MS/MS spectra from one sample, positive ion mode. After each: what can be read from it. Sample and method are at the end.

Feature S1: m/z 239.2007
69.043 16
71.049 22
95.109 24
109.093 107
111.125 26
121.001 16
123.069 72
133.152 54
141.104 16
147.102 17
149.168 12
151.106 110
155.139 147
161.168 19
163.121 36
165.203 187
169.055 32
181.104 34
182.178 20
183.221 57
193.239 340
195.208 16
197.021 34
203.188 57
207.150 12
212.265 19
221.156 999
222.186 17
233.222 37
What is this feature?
The ion is C15H27O2+. A better scan would help confirm this. Much of the strong signal is not assigned to this ion. Elutes at 16.1 min.

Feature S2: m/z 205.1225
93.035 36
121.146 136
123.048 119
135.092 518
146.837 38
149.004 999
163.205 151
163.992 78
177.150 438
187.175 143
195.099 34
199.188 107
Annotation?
The ion is C13H17O2+. A better scan would help confirm this. Much of the strong signal is not assigned to this ion. Elutes at 16.2 min.

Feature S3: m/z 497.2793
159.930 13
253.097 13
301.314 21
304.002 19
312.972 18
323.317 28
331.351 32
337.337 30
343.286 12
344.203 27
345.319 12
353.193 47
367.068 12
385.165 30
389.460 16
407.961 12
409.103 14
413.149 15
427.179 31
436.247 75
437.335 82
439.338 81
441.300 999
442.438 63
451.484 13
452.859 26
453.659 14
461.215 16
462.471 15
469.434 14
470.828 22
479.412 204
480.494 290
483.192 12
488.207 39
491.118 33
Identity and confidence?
The ion is C28H43NaO4P+. Another ion of the same compound would help confirm this. Elutes at 16.2 min.

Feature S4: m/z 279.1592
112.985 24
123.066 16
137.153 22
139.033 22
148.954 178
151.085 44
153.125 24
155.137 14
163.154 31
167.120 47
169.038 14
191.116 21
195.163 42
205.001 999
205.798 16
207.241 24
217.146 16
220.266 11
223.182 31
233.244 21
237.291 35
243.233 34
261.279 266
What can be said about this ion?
The ion is C16H23O4+. A better scan would help confirm this. Much of the strong signal is not assigned to this ion. Elutes at 16.2 min.

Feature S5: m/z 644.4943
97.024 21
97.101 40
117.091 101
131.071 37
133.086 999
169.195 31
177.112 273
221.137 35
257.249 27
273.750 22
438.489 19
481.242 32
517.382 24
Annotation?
Tentatively CCCCCCCCCCCCOCCOCCOCCOCCOCCOCCOCCOCCOCCOCCO or a related isomer (C32H66O11, [M+NH4]+). Likely class: Organooxygen compounds. (p = 0.53). Elutes at 16.4 min.
Peak assignments: m/z 117.091 C6H13O2+ | m/z 133.086 C6H13O3+ | m/z 177.112 C8H17O4+
Possible structures for C32H66O11 [M+NH4]+ (probability): CCCCCCCCCCCCOCCOCCOCCOCCOCCOCCOCCOCCOCCOCCO 0.40 | something else 0.60

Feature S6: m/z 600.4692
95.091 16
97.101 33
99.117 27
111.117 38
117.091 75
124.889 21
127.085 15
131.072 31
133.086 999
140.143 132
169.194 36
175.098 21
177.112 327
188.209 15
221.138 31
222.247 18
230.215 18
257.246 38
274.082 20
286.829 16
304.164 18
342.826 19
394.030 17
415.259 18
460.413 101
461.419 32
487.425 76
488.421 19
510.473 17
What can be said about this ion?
Tentatively Polidocanol, CCCCCCCCCCCCOCCOCCOCCOCCOCCOCCOCCOCCOCCO or a related isomer (C30H62O10, [M+NH4]+). Likely class: Organooxygen compounds. (p = 0.59). Elutes at 16.5 min.
Peak assignments: m/z 117.091 C6H13O2+ | m/z 133.086 C6H13O3+ | m/z 177.112 C8H17O4+
Possible structures for C30H62O10 [M+NH4]+ (probability): Polidocanol, CCCCCCCCCCCCOCCOCCOCCOCCOCCOCCOCCOCCOCCO 0.59 | something else 0.41

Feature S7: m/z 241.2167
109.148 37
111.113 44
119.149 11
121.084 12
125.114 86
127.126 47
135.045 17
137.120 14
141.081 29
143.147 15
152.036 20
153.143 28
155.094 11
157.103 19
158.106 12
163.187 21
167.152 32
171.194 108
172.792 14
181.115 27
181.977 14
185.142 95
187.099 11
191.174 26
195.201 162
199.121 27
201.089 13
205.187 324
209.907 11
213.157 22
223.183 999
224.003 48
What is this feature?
Tentative composition C15H29O2+. A better scan would help confirm this. Much of the strong signal is not assigned to this ion. Elutes at 16.5 min.

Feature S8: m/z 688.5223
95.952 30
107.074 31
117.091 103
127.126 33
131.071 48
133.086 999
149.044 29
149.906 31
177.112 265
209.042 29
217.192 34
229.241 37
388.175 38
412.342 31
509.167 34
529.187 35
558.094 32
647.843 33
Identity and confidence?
Tentatively CCCCCCCCCCCCOCCOCCOCCOCCOCCOCCOCCOCCOCCOCCOCCO or a related isomer (C34H70O12, [M+NH4]+). Likely class: Organooxygen compounds. (p = 0.65). Elutes at 16.6 min.
Peak assignments: m/z 117.091 C6H13O2+ | m/z 131.071 C6H11O3+ | m/z 133.086 C6H13O3+ | m/z 177.112 C8H17O4+
Possible structures for C34H70O12 [M+NH4]+ (probability): CCCCCCCCCCCCOCCOCCOCCOCCOCCOCCOCCOCCOCCOCCOCCO 0.65 | something else 0.35

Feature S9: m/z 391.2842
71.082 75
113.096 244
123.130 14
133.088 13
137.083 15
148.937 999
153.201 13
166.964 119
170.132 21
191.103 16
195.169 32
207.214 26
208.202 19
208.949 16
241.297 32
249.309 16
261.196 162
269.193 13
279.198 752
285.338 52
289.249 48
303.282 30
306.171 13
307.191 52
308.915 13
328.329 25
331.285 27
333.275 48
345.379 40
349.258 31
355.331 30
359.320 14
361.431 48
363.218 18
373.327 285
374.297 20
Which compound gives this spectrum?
Tentative composition C24H39O4+. Much of the strong signal is not assigned to this ion. Elutes at 16.7 min.

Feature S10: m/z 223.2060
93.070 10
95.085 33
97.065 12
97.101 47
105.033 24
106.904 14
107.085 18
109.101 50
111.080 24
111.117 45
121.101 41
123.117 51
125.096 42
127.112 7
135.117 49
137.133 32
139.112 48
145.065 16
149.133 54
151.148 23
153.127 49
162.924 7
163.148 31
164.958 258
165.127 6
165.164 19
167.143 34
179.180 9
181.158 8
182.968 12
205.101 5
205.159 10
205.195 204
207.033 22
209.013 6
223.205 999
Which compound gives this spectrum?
Likely formula C15H26O ([M+H]+, ion C15H27O+). (p = 0.80). Elutes at 16.9 min.
Peak assignments: m/z 95.085 C7H11+ | m/z 97.065 C6H9O+ | m/z 97.101 C7H13+ | m/z 107.085 C8H11+ | m/z 109.101 C8H13+ | m/z 111.080 C7H11O+ | m/z 111.117 C8H15+ | m/z 121.101 C9H13+ | m/z 123.117 C9H15+ | m/z 125.096 C8H13O+ | m/z 135.117 C10H15+ | m/z 137.133 C10H17+ | m/z 139.112 C9H15O+ | m/z 149.133 C11H17+ | m/z 151.148 C11H19+ | m/z 153.127 C10H17O+ | m/z 163.148 C12H19+ | m/z 165.164 C12H21+ | m/z 167.143 C11H19O+ | m/z 205.195 C15H25+ | m/z 223.205 precursor

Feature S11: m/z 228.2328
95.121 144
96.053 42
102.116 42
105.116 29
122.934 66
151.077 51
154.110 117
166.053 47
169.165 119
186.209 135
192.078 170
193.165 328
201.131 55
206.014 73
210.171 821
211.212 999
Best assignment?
Tentative composition C14H30NO+. A better scan would help confirm this. Much of the strong signal is not assigned to this ion. Elutes at 17.1 min.

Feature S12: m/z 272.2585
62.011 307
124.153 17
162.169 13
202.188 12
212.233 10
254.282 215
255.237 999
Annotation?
The ion is C16H34NO2+. A better scan would help confirm this. Much of the strong signal is not assigned to this ion. Elutes at 17.2 min.

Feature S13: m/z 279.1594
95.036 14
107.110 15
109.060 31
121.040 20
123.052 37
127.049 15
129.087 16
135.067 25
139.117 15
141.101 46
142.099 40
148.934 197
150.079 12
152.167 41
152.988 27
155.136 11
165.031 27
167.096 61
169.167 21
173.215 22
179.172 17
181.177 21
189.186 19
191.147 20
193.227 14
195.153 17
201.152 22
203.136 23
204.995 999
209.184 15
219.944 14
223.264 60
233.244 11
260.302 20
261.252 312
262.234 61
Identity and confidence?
The ion is C16H23O4+. A better scan would help confirm this. Much of the strong signal is not assigned to this ion. Elutes at 17.2 min.

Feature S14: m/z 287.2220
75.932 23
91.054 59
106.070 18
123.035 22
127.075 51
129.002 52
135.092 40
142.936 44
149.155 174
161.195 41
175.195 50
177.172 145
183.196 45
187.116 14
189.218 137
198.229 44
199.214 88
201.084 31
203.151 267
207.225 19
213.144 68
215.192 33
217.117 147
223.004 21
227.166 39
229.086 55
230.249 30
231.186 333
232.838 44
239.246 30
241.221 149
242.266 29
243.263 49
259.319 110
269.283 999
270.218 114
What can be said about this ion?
The ion is C16H31O4+. A better scan would help confirm this. Much of the strong signal is not assigned to this ion. Elutes at 17.3 min.

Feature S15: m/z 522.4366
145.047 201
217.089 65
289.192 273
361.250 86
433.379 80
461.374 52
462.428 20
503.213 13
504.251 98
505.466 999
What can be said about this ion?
Tentative composition C28H60NO7+. Another ion of the same compound would help confirm this. Much of the strong signal is not assigned to this ion. Elutes at 17.4 min.

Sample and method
Sample origin: Homo sapiens
Mass spectrometer: LTQ Orbitrap Velos
Material: primary lung fibroblasts
Treatment: icMERS-CoV infection
Method: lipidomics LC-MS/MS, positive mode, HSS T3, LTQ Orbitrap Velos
Time: 36 h
Data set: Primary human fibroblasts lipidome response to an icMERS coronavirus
